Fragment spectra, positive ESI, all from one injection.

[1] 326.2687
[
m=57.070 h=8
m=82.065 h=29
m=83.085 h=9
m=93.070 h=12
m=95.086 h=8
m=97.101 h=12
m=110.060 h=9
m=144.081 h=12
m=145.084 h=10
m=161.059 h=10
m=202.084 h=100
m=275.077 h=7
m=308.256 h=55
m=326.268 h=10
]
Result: Best ion formula, uncertain: C19H36NO3+. RT 3.9 min.

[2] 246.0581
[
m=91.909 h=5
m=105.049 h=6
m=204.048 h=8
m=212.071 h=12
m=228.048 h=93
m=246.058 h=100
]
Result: Likely formula C13H11NO2S ([M+H]+, ion C13H12NO2S+). RT 3.9 min.
Ranked candidates for C13H11NO2S [M+H]+: 0.12 2-(2-aminophenyl)sulfanylbenzoic acid, Nc1ccccc1Sc1ccccc1C(=O)O | 0.04 2-[(4-Methylphenyl)thio]nicotinic acid, Cc1ccc(Sc2ncccc2C(=O)O)cc1 | 0.84 not listed
Peak assignments: m/z 246.058 precursor | m/z 228.048 C13H10NOS+ | m/z 212.071 C13H10NO2+ | m/z 204.048 C11H10NOS+

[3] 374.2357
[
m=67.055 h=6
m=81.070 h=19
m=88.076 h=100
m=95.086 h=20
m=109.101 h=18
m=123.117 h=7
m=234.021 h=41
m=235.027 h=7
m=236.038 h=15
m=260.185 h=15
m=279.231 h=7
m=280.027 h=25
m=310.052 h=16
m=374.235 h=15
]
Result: Fragments with one fitting formula: 123.117 C9H15+, 109.101 C8H13+, 95.086 C7H11+, 88.076 C4H10NO+, 81.070 C6H9+, 67.055 C5H7+. No confident formula. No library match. RT 4.0 min.

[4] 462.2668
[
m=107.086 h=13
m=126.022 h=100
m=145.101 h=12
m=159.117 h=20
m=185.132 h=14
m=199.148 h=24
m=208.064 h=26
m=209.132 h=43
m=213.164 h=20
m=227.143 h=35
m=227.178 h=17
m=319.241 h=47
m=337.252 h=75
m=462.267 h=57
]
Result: Best ion formula, uncertain: C26H40NO4S+. RT 4.0 min.
Peak assignments: m/z 462.267 precursor | m/z 337.252 C24H33O+ | m/z 319.241 C24H31+ | m/z 227.178 C17H23+ | m/z 227.143 C16H19O+ | m/z 213.164 C16H21+ | m/z 209.132 C16H17+ | m/z 208.064 C7H14NO4S+ | m/z 199.148 C15H19+ | m/z 185.132 C14H17+ | m/z 159.117 C12H15+ | m/z 145.101 C11H13+ | m/z 126.022 C2H8NO3S+ | m/z 107.086 C8H11+

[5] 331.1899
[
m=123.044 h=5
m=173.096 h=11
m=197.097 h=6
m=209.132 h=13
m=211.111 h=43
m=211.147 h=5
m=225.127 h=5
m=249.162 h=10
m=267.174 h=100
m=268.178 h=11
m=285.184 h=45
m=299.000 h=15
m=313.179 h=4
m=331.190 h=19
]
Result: [M+H]+ of C20H26O4; a weak lead is 15-Hydroxy-7-oxodehydroabietic acid, CC(C)(O)c1ccc2c(c1)C(=O)CC1C(C)(C(=O)O)CCCC21C or something close to it. RT 4.0 min.
Ranked candidates for C20H26O4 [M+H]+: 0.24 15-Hydroxy-7-oxodehydroabietic acid, CC(C)(O)c1ccc2c(c1)C(=O)CC1C(C)(C(=O)O)CCCC21C | 0.12 C=C(CO)c1ccc2c(c1)C(O)CC1C(C)(C(=O)O)CCCC21C | 0.64 not listed
Peak assignments: m/z 331.190 precursor | m/z 313.179 C20H25O3+ | m/z 285.184 C19H25O2+ | m/z 267.174 C19H23O+ | m/z 225.127 C16H17O+ | m/z 211.111 C15H15O+ | m/z 209.132 C16H17+ | m/z 173.096 C12H13O+ | m/z 123.044 C7H7O2+

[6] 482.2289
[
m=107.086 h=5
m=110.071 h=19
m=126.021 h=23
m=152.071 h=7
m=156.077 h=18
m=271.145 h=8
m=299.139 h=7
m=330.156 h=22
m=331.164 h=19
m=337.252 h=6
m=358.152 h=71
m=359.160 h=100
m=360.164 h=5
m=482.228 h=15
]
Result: Likely formula C26H31N3O6 ([M+H]+, ion C26H32N3O6+). A better scan would help confirm this. RT 4.1 min.
Peak assignments: m/z 482.228 precursor | m/z 359.160 C19H23N2O5+ | m/z 358.152 C19H22N2O5+• | m/z 331.164 C18H23N2O4+ | m/z 330.156 C18H22N2O4+• | m/z 299.139 C17H19N2O3+ | m/z 271.145 C16H19N2O2+ | m/z 156.077 C6H10N3O2+ | m/z 152.071 C8H10NO2+ | m/z 110.071 C5H8N3+ | m/z 107.086 C8H11+

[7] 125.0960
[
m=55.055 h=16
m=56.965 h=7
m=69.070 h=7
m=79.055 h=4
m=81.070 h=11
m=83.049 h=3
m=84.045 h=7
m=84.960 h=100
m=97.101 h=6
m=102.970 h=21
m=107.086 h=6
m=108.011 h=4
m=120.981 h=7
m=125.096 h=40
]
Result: Likely formula C8H12O ([M+H]+, ion C8H13O+). Much of the strong signal is not assigned to this ion. RT 4.1 min.

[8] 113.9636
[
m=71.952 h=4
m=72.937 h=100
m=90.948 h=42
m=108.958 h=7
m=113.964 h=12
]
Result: Likely iron adduct ion: FeC2H4NO+. RT 4.1 min.

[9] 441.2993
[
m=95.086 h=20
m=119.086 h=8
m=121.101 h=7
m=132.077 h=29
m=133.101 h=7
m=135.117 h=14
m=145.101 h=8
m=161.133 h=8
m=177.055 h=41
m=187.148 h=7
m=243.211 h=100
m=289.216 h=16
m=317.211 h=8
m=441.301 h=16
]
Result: Best ion formula, uncertain: C28H41O4+. RT 4.2 min.
Peak assignments: m/z 441.301 precursor | m/z 317.211 C20H29O3+ | m/z 289.216 C19H29O2+ | m/z 243.211 C18H27+ | m/z 187.148 C14H19+ | m/z 177.055 C10H9O3+ | m/z 161.133 C12H17+ | m/z 145.101 C11H13+ | m/z 135.117 C10H15+ | m/z 133.101 C10H13+ | m/z 121.101 C9H13+ | m/z 119.086 C9H11+ | m/z 95.086 C7H11+

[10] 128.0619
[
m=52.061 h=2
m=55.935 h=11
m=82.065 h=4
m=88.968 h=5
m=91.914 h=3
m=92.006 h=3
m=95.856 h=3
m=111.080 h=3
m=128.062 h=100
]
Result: Likely inorganic or metal-containing ion. A better scan would help confirm this. RT 4.2 min.

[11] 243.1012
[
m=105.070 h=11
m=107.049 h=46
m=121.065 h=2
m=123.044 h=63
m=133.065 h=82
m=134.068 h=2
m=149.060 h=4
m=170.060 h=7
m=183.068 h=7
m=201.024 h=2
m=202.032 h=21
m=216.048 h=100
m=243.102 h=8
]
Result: [M+H]+ of C15H14O3, probably Equol, Oc1ccc(C2COc3cc(O)ccc3C2)cc1. RT 4.2 min.
Ranked candidates for C15H14O3 [M+H]+: 0.86 Equol, Oc1ccc(C2COc3cc(O)ccc3C2)cc1 | 0.14 not listed
Peak assignments: m/z 243.102 precursor | m/z 149.060 C9H9O2+ (*C1COc2cc(O)ccc2C1) | m/z 133.065 C9H9O+ | m/z 123.044 C7H7O2+ | m/z 107.049 C7H7O+ hydroxybenzyl | m/z 105.070 C8H9+

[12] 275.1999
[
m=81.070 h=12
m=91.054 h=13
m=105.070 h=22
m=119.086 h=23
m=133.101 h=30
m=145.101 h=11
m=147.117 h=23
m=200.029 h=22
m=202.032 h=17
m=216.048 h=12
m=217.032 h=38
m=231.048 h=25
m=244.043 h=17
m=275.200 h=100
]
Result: The ion is C18H27O2+. RT 4.2 min.
Peak assignments: m/z 275.200 precursor | m/z 147.117 C11H15+ | m/z 145.101 C11H13+ | m/z 133.101 C10H13+ | m/z 119.086 C9H11+ | m/z 105.070 C8H9+ | m/z 91.054 C7H7+ | m/z 81.070 C6H9+

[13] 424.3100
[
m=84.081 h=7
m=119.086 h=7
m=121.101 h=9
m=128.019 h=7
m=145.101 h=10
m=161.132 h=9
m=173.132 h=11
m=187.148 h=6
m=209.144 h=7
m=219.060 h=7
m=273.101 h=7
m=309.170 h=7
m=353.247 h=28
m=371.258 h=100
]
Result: Fragments with one fitting formula: 173.132 C13H17+, 161.132 C12H17+, 145.101 C11H13+, 121.101 C9H13+, 119.086 C9H11+, 84.081 C5H10N+. No confident formula. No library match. RT 4.2 min.

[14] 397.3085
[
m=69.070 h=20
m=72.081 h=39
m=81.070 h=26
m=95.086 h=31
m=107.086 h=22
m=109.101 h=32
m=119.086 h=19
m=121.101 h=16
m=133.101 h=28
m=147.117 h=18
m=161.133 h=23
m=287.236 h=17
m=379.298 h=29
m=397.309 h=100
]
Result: Neutral losses: H2O to 379.298. Fragments with one fitting formula: 161.133 C12H17+, 147.117 C11H15+, 133.101 C10H13+, 121.101 C9H13+, 119.086 C9H11+, 109.101 C8H13+, 107.086 C8H11+, 95.086 C7H11+, 81.070 C6H9+, 72.081 C4H10N+, 69.070 C5H9+. No confident formula. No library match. RT 4.2 min.

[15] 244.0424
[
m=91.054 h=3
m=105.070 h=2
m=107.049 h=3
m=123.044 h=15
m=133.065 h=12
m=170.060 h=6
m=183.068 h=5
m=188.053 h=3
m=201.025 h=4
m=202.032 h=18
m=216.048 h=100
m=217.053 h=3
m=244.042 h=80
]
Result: Best ion formula, uncertain: C13H10NO2S+. RT 4.2 min.
Peak assignments: m/z 244.042 precursor | m/z 216.048 C12H10NOS+ | m/z 202.032 C11H8NOS+ | m/z 170.060 C11H8NO+ | m/z 123.044 C7H7O2+

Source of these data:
Organism or sample type: Mus musculus
Instrument: Q Exactive
Treatment: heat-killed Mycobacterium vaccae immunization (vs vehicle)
Strain: C57BL/6N
Social defeat: SHC
Method: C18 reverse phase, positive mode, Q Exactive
Setting: chronic disruption of rhythms
Material: feces
Latitude and longitude as deposited: 40.10 N, 107.25 W
Time: day 48
Data set: ONR Primary - Stool
Tags: GNPS, stool, sleep, metabolomics
